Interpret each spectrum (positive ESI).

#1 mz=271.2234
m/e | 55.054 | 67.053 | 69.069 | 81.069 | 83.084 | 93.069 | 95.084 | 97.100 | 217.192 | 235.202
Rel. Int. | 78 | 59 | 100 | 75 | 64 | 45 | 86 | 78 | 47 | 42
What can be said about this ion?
Neutral losses: 2 H2O to 235.202, 3 H2O to 217.192. By mass alone: 55.054 C4H7+. No formula scored well. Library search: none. Retention 335 s.

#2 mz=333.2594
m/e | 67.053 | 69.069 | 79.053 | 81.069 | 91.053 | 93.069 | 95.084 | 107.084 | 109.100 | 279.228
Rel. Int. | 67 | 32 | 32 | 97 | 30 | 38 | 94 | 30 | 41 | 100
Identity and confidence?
Neutral losses: 3 H2O to 279.228. No formula scored well. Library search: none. Retention 335 s.

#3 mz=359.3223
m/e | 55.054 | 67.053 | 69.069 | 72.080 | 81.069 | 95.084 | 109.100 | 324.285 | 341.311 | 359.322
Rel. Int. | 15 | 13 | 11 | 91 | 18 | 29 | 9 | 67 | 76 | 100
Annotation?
Neutral losses: H2O to 341.311, H2O + NH3 to 324.285. By mass alone: 55.054 C4H7+. No formula scored well. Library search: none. Retention 336 s.

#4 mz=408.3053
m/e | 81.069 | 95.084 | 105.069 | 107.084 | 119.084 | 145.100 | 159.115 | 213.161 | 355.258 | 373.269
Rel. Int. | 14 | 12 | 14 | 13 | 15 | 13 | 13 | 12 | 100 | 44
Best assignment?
Neutral losses: H2O + NH3 to 373.269. No formula scored well. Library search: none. Retention 337 s.

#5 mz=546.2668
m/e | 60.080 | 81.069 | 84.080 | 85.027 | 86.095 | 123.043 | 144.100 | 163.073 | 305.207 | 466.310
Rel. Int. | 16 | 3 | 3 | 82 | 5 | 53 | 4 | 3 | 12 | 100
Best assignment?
Neutral losses: SO3 to 466.310. By mass alone: 60.080 C3H10N+. No formula scored well. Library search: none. Retention 338 s.

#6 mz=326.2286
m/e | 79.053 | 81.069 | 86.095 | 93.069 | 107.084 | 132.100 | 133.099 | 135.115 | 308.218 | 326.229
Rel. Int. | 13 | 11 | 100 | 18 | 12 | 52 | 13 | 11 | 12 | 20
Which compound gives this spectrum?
Neutral losses: H2O to 308.218. No formula scored well. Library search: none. Retention 338 s.

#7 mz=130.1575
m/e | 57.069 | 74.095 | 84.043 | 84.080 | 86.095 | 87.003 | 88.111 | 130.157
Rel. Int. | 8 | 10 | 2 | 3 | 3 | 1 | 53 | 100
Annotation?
Neutral losses: C3H6 to 88.111, C4H8 to 74.095. By mass alone: 57.069 C4H9+. No formula scored well. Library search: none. Retention 339 s.

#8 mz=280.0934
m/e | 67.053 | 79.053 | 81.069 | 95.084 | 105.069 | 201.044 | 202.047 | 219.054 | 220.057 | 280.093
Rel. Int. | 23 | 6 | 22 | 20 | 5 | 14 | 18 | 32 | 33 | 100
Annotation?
No formula scored well. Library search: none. Retention 339 s.

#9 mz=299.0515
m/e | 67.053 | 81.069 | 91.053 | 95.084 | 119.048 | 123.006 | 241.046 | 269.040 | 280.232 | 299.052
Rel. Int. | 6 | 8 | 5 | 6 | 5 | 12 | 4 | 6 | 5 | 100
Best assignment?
Neutral losses: CH2O to 269.040. No formula scored well. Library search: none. Retention 342 s.

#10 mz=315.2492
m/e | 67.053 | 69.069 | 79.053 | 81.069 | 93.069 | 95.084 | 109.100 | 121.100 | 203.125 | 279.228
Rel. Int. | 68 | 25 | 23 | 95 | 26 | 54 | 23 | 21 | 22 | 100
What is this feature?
Neutral losses: 2 H2O to 279.228. No formula scored well. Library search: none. Retention 343 s.

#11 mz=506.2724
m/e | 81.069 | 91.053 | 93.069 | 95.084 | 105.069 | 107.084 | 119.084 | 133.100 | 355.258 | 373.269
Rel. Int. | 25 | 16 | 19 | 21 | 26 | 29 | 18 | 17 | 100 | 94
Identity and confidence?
No formula scored well. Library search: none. Retention 344 s.

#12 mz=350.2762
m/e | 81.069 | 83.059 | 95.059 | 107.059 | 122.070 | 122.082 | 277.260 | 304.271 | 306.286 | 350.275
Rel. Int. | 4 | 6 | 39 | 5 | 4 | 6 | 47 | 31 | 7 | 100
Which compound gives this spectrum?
Neutral losses: CO2 to 306.286, CH2O2 to 304.271. No formula scored well. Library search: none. Retention 345 s.

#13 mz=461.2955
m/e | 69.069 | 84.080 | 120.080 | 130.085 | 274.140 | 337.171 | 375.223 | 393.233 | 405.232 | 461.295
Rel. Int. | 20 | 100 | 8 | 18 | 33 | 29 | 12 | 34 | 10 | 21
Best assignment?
Neutral losses: C4H8 to 405.232, C5H8 to 393.233. No formula scored well. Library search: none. Retention 346 s.

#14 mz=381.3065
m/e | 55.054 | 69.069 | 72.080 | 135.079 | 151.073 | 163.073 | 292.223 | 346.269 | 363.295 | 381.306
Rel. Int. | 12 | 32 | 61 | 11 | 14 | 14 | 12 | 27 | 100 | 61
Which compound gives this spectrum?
Neutral losses: H2O to 363.295, H2O + NH3 to 346.269. By mass alone: 55.054 C4H7+. No formula scored well. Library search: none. Retention 347 s.

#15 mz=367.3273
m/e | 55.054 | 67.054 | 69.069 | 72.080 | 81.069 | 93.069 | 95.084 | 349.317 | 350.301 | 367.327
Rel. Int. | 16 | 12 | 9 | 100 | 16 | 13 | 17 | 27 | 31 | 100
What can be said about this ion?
Neutral losses: NH3 to 350.301, H2O to 349.317. By mass alone: 67.054 C5H7+, 55.054 C4H7+. No formula scored well. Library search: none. Retention 348 s.

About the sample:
Source: Mus musculus
Mass spectrometer: Q Exactive
Method: Q Exactive
Strain: C57BL/6J
Material: feces
Project: Hyperglycemic Gut Antibiotic Resilience
